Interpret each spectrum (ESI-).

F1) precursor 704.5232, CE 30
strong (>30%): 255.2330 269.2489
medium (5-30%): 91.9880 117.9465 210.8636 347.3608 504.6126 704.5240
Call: A weak lead: PE 33:0, C38H76NO8P, [M-H]-. Confidence 0.69. Observed at 851 s.
Annotated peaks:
255.2330: C16H31O2-
269.2489: C17H33O2-
704.5240: C38H75NO8P- (precursor)

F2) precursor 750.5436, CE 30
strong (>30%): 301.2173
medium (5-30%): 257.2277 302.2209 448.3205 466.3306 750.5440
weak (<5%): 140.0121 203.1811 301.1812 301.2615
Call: C43H77NO7P-; most likely C43H78NO7P as [M-H]-. No structure assigned. Likely class: Glycerophospholipids. A better scan would help confirm this. Confidence 0.93. Observed at 851 s.
Annotated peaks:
203.1811: C15H23-
257.2277: C19H29-
301.2173: C20H29O2-
448.3205: C23H47NO5P-
466.3306: C23H49NO6P-
750.5440: C43H77NO7P- (precursor)

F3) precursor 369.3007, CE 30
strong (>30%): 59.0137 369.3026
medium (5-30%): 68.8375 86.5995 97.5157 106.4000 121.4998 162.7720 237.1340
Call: The ion is C22H41O4-. A better scan would help confirm this. Much of the strong signal is not assigned to this ion. The spectrum may be mixed. Observed at 853 s.

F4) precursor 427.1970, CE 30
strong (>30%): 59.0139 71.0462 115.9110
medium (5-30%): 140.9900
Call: Ion formula probably C21H31O9-. This ion alone may not settle the call. Confidence 0.81. The spectrum may be mixed. Observed at 874 s.
Annotated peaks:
59.0139: C2H3O2-

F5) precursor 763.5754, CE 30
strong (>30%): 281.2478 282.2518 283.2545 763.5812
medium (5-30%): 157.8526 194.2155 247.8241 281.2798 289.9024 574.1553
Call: Ion formula probably C42H82O9P-. What was isolated is the M+2 isotope of that ion. Observed at 877 s.

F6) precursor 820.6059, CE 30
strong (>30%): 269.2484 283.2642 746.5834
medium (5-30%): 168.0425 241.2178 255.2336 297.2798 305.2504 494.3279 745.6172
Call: C44H87NO10P-; most likely C42H84NO8P as [M+CH3COO]-. No structure assigned. Confidence 0.88. Observed at 900 s.
Annotated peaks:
168.0425: C4H11NO4P-
241.2178: C15H29O2-
255.2336: C16H31O2-
269.2484: C17H33O2-
283.2642: C18H35O2-
297.2798: C19H37O2-

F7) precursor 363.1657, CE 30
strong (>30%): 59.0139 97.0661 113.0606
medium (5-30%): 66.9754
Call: Ion formula probably C16H27O9-. Confidence 0.63. The spectrum may be mixed. Observed at 914 s.
Annotated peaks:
59.0139: C2H3O2-
97.0661: C6H9O-
113.0606: C6H9O2-

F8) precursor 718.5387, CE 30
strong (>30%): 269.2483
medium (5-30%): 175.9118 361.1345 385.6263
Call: Likely the lipid PE 34:0 (C39H78NO8P, [M-H]-). Confidence 0.72. The spectrum may be mixed. Observed at 917 s.
Annotated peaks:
269.2483: C17H33O2-

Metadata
Organism or sample type: Caenorhabditis elegans
Acquired on: Thermo Orbitrap ID-X Tribrid
Preparation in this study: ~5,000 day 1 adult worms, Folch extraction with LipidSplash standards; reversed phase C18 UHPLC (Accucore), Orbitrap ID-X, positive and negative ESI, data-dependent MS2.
Medium: NGM plates with OP50, 51 mM NaCl
Time: day 1 adult
Genotype: osm-8(dr170) mutant
Material: whole worms (day 1 adults)
Method: negative mode lipidomics, C18
Title: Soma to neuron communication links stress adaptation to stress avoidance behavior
